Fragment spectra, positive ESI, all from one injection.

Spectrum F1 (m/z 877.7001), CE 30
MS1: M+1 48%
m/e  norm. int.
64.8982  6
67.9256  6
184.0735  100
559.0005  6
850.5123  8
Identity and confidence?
Likely the lipid PS O-42:1 (C48H94NO9P, [M+NH4]+). Estimated probability 0.79. Eluted at 184 s.

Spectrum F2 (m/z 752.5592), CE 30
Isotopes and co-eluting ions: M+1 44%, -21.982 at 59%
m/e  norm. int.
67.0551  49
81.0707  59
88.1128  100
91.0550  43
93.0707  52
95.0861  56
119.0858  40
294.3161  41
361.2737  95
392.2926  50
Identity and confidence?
Likely the lipid PE O-36:2 (C41H80NO7P, [M+Na]+). This ion alone may not settle the call. Estimated probability 0.77. Eluted at 186 s.

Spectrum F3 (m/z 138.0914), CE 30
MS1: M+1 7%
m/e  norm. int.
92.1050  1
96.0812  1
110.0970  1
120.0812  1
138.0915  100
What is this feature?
Precursor loses H2O to 120.0812, CO to 110.0970, C2H2O to 96.0812. Fragments: 120.0812 C8H10N+, 110.0970 C7H12N+, 96.0812 C6H10N+. Ion formula C8H12NO+; adduct and structure open. Estimated probability 0.99. Eluted at 186 s.

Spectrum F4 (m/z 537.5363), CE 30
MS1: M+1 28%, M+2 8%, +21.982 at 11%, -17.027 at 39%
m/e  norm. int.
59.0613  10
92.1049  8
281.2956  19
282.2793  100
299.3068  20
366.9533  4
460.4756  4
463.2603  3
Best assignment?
Ion formula probably C34H69N2O2+. This scan alone may not settle the call. Eluted at 188 s.

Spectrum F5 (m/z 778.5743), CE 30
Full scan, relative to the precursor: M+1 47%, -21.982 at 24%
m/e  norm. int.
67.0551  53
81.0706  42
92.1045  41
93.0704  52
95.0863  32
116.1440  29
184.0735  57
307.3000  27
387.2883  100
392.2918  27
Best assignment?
Peaks explained: 184.0735 C5H15NO4P+, 116.1440 C7H18N+, 95.0863 C7H11+, 93.0704 C7H9+, 81.0706 C6H9+, 67.0551 C5H7+. Ion formula probably C45H81NO7P+. Likely class: Glycerophospholipids. Estimated probability 0.82. Eluted at 189 s.

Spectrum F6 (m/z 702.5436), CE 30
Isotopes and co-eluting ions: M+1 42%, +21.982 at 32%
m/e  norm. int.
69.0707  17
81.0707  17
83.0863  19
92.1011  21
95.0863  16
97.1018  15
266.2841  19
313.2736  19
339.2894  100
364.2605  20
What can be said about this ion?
Fragment formulas: 83.0863 C6H11+, 81.0707 C6H9+, 69.0707 C5H9+. Ion formula C39H77NO7P+; adduct and structure open. Eluted at 190 s.

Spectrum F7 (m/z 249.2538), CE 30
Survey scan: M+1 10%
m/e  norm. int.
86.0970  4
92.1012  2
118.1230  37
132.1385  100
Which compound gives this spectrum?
Fragments with one fitting formula: 132.1385 C7H18NO+, 118.1230 C6H16NO+. Eluted at 190 s.

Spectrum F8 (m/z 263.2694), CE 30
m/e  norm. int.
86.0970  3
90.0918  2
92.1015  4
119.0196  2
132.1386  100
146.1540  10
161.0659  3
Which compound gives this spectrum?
Ion formula probably C14H35N2O2+. This scan alone may not settle the call. Estimated probability 0.82. Eluted at 190 s.

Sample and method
Species: Homo sapiens
MS platform: Thermo Q Exactive Orbitrap
Strain: A375
Extract: methanol
Method: positive ion mode, C18 reversed phase
Material: melanoma cells
Sample metadata: chromatography: Reversed phase; Phenomenex Kinetex C18 (30 x 2.1mm,1.7 um)
Title: Ranolazine induced metabolic rewiring improves melanoma responses to targeted therapy and immunotherapy - lipidomics
